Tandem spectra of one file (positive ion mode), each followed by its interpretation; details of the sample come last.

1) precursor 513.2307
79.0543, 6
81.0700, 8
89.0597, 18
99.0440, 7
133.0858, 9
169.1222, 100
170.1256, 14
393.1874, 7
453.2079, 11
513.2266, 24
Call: Ion C23H38NaO11+, likely [M+Na]+ of C23H38O11; structure open. This scan alone may not settle the call. (p = 0.72). Elutes at 289 s.
Peaks:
513.2266 precursor
453.2079 C21H34NaO9+ (loss of C2H4O2)
393.1874 C19H30NaO7+
169.1222 C10H17O2+
99.0440 C5H7O2+
89.0597 C4H9O2+
81.0700 C6H9+
79.0543 C6H7+

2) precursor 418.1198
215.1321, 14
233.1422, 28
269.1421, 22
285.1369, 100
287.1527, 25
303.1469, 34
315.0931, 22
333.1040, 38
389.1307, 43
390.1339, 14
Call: Formula: undetermined. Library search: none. Elutes at 289 s.

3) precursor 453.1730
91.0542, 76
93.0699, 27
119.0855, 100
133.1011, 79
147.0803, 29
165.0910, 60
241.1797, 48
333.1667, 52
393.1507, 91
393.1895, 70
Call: Small ions: 119.0855 C9H11+, 93.0699 C7H9+, 91.0542 C7H7+. Ranked ion formulas (unconfirmed): C20H30NaO10+, score 0.35. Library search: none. Elutes at 292 s.

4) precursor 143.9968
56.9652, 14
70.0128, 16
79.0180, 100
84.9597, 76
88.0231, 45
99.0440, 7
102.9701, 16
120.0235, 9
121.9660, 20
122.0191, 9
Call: Small ions: 79.0180 C5H3O+. Formula: undetermined. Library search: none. Elutes at 287 s.

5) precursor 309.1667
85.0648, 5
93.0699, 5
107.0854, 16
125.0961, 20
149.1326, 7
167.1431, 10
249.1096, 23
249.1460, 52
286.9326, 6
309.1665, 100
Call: Best ion formula, uncertain: C15H26NaO5+. This scan alone may not settle the call. (p = 0.64). Elutes at 291 s.
Peaks:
309.1665 precursor
249.1460 C13H22NaO3+ (loss of C2H4O2)
249.1096 C12H18NaO4+ (loss of C3H8O)
167.1431 C11H19O+
149.1326 C11H17+
125.0961 C8H13O+
107.0854 C8H11+
93.0699 C7H9+
85.0648 C5H9O+

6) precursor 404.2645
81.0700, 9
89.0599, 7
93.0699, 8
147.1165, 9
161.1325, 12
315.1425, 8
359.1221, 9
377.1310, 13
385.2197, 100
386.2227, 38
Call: Best ion formula, uncertain: C20H38NO7+. Elutes at 292 s.

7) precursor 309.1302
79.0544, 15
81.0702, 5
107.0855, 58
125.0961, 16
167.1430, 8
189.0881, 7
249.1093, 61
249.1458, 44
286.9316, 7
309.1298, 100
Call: Ion C14H22NaO6+, likely [M+Na]+ of C14H22O6; structure open. This scan alone may not settle the call. (p = 0.72). Elutes at 288 s.
Peaks:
309.1298 precursor
249.1093 C12H18NaO4+ (loss of C2H4O2)
189.0881 C10H14NaO2+
167.1430 C11H19O+
125.0961 C8H13O+
107.0855 C8H11+
81.0702 C6H9+
79.0544 C6H7+

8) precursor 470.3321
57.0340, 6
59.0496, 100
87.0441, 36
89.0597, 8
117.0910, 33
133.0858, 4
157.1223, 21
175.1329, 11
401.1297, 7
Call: Best ion formula, uncertain: C22H48NO9+. (p = 0.72). Elutes at 289 s.
Peaks:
175.1329 C9H19O3+
157.1223 C9H17O2+
117.0910 C6H13O2+
89.0597 C4H9O2+
87.0441 C4H7O2+
59.0496 C3H7O+
57.0340 C3H5O+

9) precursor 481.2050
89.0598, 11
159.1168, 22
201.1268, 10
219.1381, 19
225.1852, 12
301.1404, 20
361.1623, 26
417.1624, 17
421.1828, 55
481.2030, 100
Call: Ion C22H34NaO10+, likely [M+Na]+ of C22H34O10; structure open. (p = 0.82). Elutes at 291 s.
Peaks:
481.2030 precursor
421.1828 C20H30NaO8+ (loss of C2H4O2)
361.1623 C18H26NaO6+
301.1404 C16H22NaO4+
225.1852 C14H25O2+
219.1381 C14H19O2+
201.1268 C14H17O+
159.1168 C12H15+
89.0598 C4H9O2+

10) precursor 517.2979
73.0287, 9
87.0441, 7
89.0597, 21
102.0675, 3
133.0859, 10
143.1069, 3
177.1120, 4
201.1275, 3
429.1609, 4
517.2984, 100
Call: Ion C24H46NaO10+, likely [M+Na]+ of C24H46O10; structure open. Another ion of the same compound would help confirm this. (p = 0.73). Elutes at 290 s.
Peaks:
517.2984 precursor
201.1275 C14H17O+
177.1120 C8H17O4+
143.1069 C8H15O2+
89.0597 C4H9O2+
87.0441 C4H7O2+
73.0287 C3H5O2+

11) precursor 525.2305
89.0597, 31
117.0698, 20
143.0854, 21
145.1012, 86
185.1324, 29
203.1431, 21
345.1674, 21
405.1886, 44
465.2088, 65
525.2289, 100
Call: Ion C24H38NaO11+, likely [M+Na]+ of C24H38O11; structure open. (p = 0.78). Elutes at 287 s.
Peaks:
525.2289 precursor
465.2088 C22H34NaO9+ (loss of C2H4O2)
405.1886 C20H30NaO7+
345.1674 C18H26NaO5+
203.1431 C14H19O+
185.1324 C14H17+
145.1012 C11H13+
143.0854 C11H11+
117.0698 C9H9+
89.0597 C4H9O2+

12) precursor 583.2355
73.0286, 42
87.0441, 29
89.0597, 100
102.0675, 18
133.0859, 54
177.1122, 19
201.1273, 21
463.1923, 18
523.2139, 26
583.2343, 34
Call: Best ion formula, uncertain: C26H40NaO13+. This scan alone may not settle the call. (p = 0.69). Elutes at 291 s.
Peaks:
583.2343 precursor
523.2139 C24H36NaO11+ (loss of C2H4O2)
463.1923 C22H32NaO9+
201.1273 C14H17O+
177.1122 C8H17O4+
89.0597 C4H9O2+
87.0441 C4H7O2+
73.0286 C3H5O2+

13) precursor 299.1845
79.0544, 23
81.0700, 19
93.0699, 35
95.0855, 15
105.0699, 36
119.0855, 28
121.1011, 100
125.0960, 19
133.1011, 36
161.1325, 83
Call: Ion C16H27O5+, likely [M+H]+ of C16H26O5; structure open. (p = 0.75). Elutes at 290 s.
Peaks:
161.1325 C12H17+
125.0960 C8H13O+
121.1011 C9H13+
119.0855 C9H11+
105.0699 C8H9+
95.0855 C7H11+
93.0699 C7H9+
81.0700 C6H9+
79.0544 C6H7+

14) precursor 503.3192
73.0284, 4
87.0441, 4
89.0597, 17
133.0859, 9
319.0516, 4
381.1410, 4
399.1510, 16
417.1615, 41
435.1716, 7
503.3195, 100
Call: Ion formula C24H48NaO9+; adduct and structure open. Another ion of the same compound would help confirm this. Elutes at 292 s.

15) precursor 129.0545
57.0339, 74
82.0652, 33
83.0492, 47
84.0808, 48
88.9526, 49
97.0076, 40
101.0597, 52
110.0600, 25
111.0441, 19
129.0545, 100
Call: Mass differences fit H2O to 111.0441, CO to 101.0597, CH2O2 to 83.0492. Small ions: 111.0441 C6H7O2+, 101.0597 C5H9O2+, 83.0492 C5H7O+, 57.0339 C3H5O+. Formula: undetermined. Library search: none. Elutes at 287 s.

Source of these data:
Sample origin: Homo sapiens
MS platform: Q Exactive
Study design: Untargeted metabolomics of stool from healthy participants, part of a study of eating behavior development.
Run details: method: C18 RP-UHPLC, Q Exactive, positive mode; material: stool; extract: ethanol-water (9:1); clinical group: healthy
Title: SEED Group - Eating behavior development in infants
Keywords: Metabolomics
Repository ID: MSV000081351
